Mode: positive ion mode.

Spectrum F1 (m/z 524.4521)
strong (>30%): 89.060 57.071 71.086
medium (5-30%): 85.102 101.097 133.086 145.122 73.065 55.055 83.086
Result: Tentatively CCCCCCCCCCCCCCCCOCCOCCOCCOCCOCCOCCO or a related isomer (C28H58O7, [M+NH4]+). tR 6.4 min.
Structure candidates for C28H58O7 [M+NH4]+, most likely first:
  CCCCCCCCCCCCCCCCOCCOCCOCCOCCOCCOCCO 0.65
  not listed 0.35
Assigned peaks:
  145.122: C8H17O2+
  101.097: C6H13O+
  85.102: C6H13+
  83.086: C6H11+
  73.065: C4H9O+
  71.086: C5H11+
  57.071: C4H9+
  55.055: C4H7+

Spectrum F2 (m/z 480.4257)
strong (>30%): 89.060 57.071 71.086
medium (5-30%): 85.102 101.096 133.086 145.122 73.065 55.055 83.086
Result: Tentatively CCCCCCCCCCCCOCCOCCOCCOCCOCCOCCCC or a related isomer (C26H54O6, [M+NH4]+). tR 6.4 min.
Structure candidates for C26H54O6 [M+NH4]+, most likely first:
  CCCCCCCCCCCCOCCOCCOCCOCCOCCOCCCC 0.69
  not listed 0.31
Assigned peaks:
  145.122: C8H17O2+
  101.096: C6H13O+
  85.102: C6H13+
  83.086: C6H11+
  73.065: C4H9O+
  71.086: C5H11+
  57.071: C4H9+
  55.055: C4H7+

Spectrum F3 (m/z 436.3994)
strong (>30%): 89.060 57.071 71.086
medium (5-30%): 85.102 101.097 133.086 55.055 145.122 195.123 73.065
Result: Tentatively 1-[2-[2-[2-(2-butoxyethoxy)ethoxy]ethoxy]ethoxy]dodecane, CCCCCCCCCCCCOCCOCCOCCOCCOCCCC or a related isomer (C24H50O5, [M+NH4]+). Likely class: Organooxygen compounds. tR 6.4 min.
Structure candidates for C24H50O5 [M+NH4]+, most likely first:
  1-[2-[2-[2-(2-butoxyethoxy)ethoxy]ethoxy]ethoxy]dodecane, CCCCCCCCCCCCOCCOCCOCCOCCOCCCC 0.64
  not listed 0.36
Assigned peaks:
  195.123: C8H19O5+
  145.122: C8H17O2+
  101.097: C6H13O+
  85.102: C6H13+
  73.065: C4H9O+
  71.086: C5H11+
  57.071: C4H9+
  55.055: C4H7+

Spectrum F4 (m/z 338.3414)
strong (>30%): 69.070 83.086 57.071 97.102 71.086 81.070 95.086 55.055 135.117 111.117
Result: Ion C22H44NO+, likely [M+H]+ of C22H43NO; structure open. Likely class: Fatty Acyls. tR 6.5 min.
Assigned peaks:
  135.117: C10H15+
  111.117: C8H15+
  97.102: C7H13+
  95.086: C7H11+
  83.086: C6H11+
  81.070: C6H9+
  71.086: C5H11+
  69.070: C5H9+
  57.071: C4H9+
  55.055: C4H7+

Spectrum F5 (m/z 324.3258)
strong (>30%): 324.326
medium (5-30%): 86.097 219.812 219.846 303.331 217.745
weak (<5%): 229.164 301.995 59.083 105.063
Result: Best ion formula, uncertain: C21H42NO+. This scan alone may not settle the call. tR 6.6 min.

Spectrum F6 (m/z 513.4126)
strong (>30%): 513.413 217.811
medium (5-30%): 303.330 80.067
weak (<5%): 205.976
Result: Ion formula C28H58NaO6+; adduct and structure open. This ion alone may not settle the call. tR 6.6 min.

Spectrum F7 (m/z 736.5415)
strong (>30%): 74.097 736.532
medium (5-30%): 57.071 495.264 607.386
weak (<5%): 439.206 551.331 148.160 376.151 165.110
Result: Best ion formula, uncertain: C51H71NNaO+. This scan alone may not settle the call. tR 6.6 min.
Assigned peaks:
  74.097: C4H12N+
  57.071: C4H9+

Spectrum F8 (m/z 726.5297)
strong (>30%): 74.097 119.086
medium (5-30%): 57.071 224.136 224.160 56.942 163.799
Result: Low-mass fragments fit 119.086 C9H11+, 74.097 C4H12N+. tR 6.8 min.

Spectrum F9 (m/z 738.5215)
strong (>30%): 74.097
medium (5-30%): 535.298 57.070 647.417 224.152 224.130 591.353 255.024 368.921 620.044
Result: Low-mass fragments fit 74.097 C4H12N+, 57.070 C4H9+. tR 6.9 min.

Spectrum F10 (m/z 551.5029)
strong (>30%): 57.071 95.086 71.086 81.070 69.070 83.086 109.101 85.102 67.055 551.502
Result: Best ion formula, uncertain: C35H67O4+. tR 7.4 min.
Assigned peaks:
  551.502: C35H67O4+ precursor
  109.101: C8H13+
  95.086: C7H11+
  85.102: C6H13+
  83.086: C6H11+
  81.070: C6H9+
  71.086: C5H11+
  69.070: C5H9+
  67.055: C5H7+
  57.071: C4H9+

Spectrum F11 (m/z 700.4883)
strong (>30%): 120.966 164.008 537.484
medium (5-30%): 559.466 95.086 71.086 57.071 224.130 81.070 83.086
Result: Ion formula C36H72NNaO8P+; adduct and structure open. Likely class: Glycerophospholipids. tR 8.1 min.
Assigned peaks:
  164.008: C2H8NNaO4P+
  95.086: C7H11+
  83.086: C6H11+
  81.070: C6H9+
  71.086: C5H11+
  57.071: C4H9+

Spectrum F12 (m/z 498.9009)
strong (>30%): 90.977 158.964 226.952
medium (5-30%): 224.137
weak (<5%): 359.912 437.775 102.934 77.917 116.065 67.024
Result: Probably not a sample metabolite as such: salt cluster ion, C7H3O10F6Na6+. tR 8.1 min.

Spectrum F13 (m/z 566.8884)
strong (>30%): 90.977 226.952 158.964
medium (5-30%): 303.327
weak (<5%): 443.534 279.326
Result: Reads as inorganic or metal-containing ion. tR 8.1 min.

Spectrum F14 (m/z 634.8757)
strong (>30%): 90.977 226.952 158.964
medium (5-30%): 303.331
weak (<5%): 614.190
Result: Reads as inorganic or metal-containing ion. tR 8.1 min.

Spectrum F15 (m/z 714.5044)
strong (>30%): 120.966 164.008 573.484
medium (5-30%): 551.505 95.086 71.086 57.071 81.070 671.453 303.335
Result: Ion formula C37H74NNaO8P+; adduct and structure open. Likely class: Glycerophospholipids. tR 8.1 min.
Assigned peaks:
  551.505: C35H67O4+
  164.008: C2H8NNaO4P+
  95.086: C7H11+
  81.070: C6H9+
  71.086: C5H11+
  57.071: C4H9+

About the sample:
Listed for the study as a whole: Botrytis cinerea, Bacillus subtilis
MS platform: Q Exactive HF
This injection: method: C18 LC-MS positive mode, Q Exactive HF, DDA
Project: Botrytis-Bacillus - Interaction
MassIVE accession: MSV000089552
